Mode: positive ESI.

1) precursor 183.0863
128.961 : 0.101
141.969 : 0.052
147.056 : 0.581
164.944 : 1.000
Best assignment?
Best ion formula, uncertain: C6H15O6+. Some main peaks are unassigned, so the spectrum may be mixed. Retention time: 2764 s. CE 35.

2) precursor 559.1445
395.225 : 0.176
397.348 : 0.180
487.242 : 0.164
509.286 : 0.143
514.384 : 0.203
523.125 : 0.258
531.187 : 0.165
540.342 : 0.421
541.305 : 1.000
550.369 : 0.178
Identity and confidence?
Best ion formula, uncertain: C27H27O13+. Some main peaks are unassigned, so the spectrum may be mixed. Retention time: 3487 s. CE 35.

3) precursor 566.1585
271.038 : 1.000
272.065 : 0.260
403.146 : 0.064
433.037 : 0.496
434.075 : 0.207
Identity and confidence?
Best ion formula, uncertain: C26H29O14+. The selected precursor is its M+1 isotope peak. Retention time: 2770 s. CE 35.

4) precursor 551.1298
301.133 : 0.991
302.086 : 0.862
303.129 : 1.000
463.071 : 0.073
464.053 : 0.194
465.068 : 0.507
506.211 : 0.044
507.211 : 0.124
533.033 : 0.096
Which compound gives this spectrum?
Best ion formula, uncertain: C25H25O14+. The selected precursor is its M+2 isotope peak. Retention time: 3058 s. CE 35.

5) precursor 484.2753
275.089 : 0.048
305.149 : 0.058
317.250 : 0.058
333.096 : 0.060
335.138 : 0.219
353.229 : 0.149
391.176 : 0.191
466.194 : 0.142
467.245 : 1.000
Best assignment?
Unassigned. Retention time: 2588 s. CE 35.

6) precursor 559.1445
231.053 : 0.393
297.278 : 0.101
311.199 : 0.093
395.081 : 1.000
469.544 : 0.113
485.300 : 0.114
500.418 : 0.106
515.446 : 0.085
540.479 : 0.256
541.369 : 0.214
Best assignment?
Best ion formula, uncertain: C27H27O13+. Some main peaks are unassigned, so the spectrum may be mixed. Retention time: 3521 s. CE 35.

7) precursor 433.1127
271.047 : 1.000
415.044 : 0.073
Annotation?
Best ion formula, uncertain: C21H21O10+. A better scan would help confirm this. Retention time: 2712 s. CE 35.

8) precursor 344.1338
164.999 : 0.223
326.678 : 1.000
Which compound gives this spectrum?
Composition C15H22NO8+; not identified further. A better scan would help confirm this. Some main peaks are unassigned, so the spectrum may be mixed. Retention time: 2543 s. CE 35.

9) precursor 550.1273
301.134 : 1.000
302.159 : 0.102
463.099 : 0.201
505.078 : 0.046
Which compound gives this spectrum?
Best ion formula, uncertain: C25H25O14+. The selected precursor is its M+1 isotope peak. Retention time: 3057 s. CE 35.

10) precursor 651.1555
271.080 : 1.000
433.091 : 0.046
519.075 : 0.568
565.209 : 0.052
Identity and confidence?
Candidate ion formulas, none certain: C21H37N2O17P2+, score 0.39. Retention time: 3183 s. CE 35.

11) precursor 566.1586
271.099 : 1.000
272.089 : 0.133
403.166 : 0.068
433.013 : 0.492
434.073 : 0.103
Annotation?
Best ion formula, uncertain: C26H29O14+. The selected precursor is its M+1 isotope peak. Retention time: 2853 s. CE 35.

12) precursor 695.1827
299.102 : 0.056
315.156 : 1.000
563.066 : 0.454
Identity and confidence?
Candidate ion formulas, none certain: C32H31N4O14+, score 0.11. Retention time: 3174 s. CE 35.

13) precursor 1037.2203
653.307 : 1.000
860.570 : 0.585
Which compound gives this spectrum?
Tentatively Malonylgenistin, O=C(O)CC(=O)OCC1OC(Oc2cc(O)c3c(=O)c(-c4ccc(O)cc4)coc3c2)C(O)C(O)C1O or a related isomer (C24H22O13, [2M+H]+). Another ion of the same compound would help confirm this. Retention time: 3028 s. CE 35.

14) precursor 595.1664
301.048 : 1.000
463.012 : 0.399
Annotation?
Best ion formula, uncertain: C27H31O15+. A better scan would help confirm this. Retention time: 2846 s. CE 35.

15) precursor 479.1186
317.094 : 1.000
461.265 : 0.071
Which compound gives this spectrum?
Best ion formula, uncertain: C22H23O12+. A better scan would help confirm this. Some main peaks are unassigned, so the spectrum may be mixed. Retention time: 2850 s. CE 35.

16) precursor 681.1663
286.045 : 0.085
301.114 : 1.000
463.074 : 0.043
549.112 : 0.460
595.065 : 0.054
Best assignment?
Candidate ion formulas, none certain: C44H26FN2O3S+, score 0.18. Retention time: 3045 s. CE 35.

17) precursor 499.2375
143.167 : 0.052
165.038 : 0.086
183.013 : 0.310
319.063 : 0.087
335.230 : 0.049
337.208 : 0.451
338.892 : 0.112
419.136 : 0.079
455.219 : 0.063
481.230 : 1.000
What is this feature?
Candidate ion formulas, none certain: C22H35N4O9+, score 0.08. Retention time: 2425 s. CE 35.

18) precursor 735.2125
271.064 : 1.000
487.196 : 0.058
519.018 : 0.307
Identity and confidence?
Candidate ion formulas, none certain: C28H40N4O17P+, score 0.13. Retention time: 3566 s. CE 35.

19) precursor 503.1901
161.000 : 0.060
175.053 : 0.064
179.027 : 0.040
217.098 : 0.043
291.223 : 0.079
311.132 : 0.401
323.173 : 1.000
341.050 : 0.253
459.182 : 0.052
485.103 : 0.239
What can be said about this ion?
Best ion formula, uncertain: C24H32NaO10+. A better scan would help confirm this. The spectrum may be mixed. Retention time: 2650 s. CE 35.

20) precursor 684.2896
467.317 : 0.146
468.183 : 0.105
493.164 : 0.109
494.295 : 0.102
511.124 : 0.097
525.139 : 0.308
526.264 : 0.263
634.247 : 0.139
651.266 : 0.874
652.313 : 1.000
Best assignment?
No annotation. Retention time: 2961 s. CE 35.

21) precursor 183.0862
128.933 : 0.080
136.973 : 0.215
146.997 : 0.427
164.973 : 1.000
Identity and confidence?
Best ion formula, uncertain: C6H15O6+. Some main peaks are unassigned, so the spectrum may be mixed. Retention time: 3230 s. CE 35.

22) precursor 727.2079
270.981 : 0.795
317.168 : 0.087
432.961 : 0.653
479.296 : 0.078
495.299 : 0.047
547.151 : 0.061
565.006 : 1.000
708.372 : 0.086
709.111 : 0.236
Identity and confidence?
Best ion formula, uncertain: C32H39O19+. A better scan would help confirm this. Some main peaks are unassigned, so the spectrum may be mixed. Retention time: 2587 s. CE 35.

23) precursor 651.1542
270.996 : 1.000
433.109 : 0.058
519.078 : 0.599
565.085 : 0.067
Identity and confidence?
Composition C29H31O17+; not identified further. A better scan would help confirm this. Retention time: 2894 s. CE 35.

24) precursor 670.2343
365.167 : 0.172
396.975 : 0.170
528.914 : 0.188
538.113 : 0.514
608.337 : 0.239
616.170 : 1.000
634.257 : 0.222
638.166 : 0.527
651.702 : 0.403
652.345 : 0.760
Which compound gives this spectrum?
Best ion formula, uncertain: C30H40NO16+. Some main peaks are unassigned, so the spectrum may be mixed. Retention time: 2549 s. CE 35.

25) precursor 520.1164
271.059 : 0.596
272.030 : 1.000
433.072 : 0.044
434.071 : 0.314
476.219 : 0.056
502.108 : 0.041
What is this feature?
Composition C24H23O13+; not identified further. The selected precursor is its M+1 isotope peak. Retention time: 3024 s. CE 35.

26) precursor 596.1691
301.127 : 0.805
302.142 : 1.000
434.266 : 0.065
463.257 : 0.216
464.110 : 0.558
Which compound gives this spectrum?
Composition C27H31O15+; not identified further. The selected precursor is its M+1 isotope peak. Retention time: 2815 s. CE 35.

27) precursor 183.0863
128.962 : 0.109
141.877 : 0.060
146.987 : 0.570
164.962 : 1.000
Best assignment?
Best ion formula, uncertain: C6H15O6+. Some main peaks are unassigned, so the spectrum may be mixed. Retention time: 3190 s. CE 35.

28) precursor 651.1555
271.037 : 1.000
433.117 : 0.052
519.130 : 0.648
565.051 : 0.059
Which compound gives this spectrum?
Best ion formula, uncertain: C29H31O17+. A better scan would help confirm this. Retention time: 3076 s. CE 35.

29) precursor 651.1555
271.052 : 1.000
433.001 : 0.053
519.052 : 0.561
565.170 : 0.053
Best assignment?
Composition C29H31O17+; not identified further. A better scan would help confirm this. Retention time: 3015 s. CE 35.

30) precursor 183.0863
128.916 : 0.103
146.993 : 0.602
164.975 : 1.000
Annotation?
Best ion formula, uncertain: C6H15O6+. Some main peaks are unassigned, so the spectrum may be mixed. Retention time: 2886 s. CE 35.

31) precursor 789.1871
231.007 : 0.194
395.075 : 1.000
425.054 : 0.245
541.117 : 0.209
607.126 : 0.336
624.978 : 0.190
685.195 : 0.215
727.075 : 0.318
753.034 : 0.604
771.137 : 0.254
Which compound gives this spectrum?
Best ion formula, uncertain: C36H37O20+. Retention time: 3411 s. CE 35.

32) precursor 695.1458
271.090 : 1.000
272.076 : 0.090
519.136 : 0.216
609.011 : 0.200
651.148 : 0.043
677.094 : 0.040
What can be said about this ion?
Composition C30H31O19+; not identified further. A better scan would help confirm this. Some main peaks are unassigned, so the spectrum may be mixed. Retention time: 2717 s. CE 35.

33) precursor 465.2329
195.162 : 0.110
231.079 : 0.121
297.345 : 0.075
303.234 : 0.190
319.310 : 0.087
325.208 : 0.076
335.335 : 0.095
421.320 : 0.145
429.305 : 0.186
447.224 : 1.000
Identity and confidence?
Candidate ion formulas, none certain: C22H33N4O7+, score 0.10. Retention time: 2413 s. CE 35.

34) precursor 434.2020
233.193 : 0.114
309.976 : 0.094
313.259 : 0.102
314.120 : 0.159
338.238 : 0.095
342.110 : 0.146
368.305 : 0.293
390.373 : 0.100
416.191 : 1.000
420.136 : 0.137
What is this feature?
Best ion formula, uncertain: C19H32NO10+. Retention time: 2640 s. CE 35.
Assigned peaks: 416.191: C19H30NO9+ (loss of H2O)

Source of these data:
Listed for the study as a whole: Petroselinum crispum, blank sample
Mass spectrometer: LTQ-FT (Thermo Fisher Scientific)
Sample: tissue: shoot; cultivar: Paramount; organism: Petroselinum crispum; treatment: greenhouse grown, 15N labeled
Project: LC-MS analysis of parsley
Accession: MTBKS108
